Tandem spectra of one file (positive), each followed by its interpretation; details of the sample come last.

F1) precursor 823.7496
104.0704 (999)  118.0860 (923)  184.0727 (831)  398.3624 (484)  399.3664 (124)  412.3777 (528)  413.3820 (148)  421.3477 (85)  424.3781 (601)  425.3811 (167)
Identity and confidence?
The ion at 412.3777 would be the monomer if this is a proton-bound dimer. Low-mass fragments fit 118.0860 C5H12NO2+, 104.0704 C4H10NO2+. Elutes at 1068 s.

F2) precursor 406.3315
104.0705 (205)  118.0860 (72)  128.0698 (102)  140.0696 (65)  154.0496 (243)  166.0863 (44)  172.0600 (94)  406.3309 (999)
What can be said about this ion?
Low-mass fragments fit 166.0863 C9H12NO2+, 154.0496 C7H8NO3+, 118.0860 C5H12NO2+, 104.0705 C4H10NO2+. Elutes at 1068 s.

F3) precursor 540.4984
85.0285 (716)[C4H5O2+]  118.0859 (60)[C5H12NO2+]  144.1016 (41)[C7H14NO2+]  540.4983 (999)[C33H66NO4+ precursor]
Best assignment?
Tentative composition C33H66NO4+. Likely class: Fatty Acyls. Elutes at 1069 s.

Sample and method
Organism: Melophlus (sponge)
Sample metadata: method: C18 reversed phase, positive ESI, Bruker ImpactII Qq-TOF; material: frozen sponge tissue; setting: Guam; extract: dichloromethane-methanol (1:1)
Data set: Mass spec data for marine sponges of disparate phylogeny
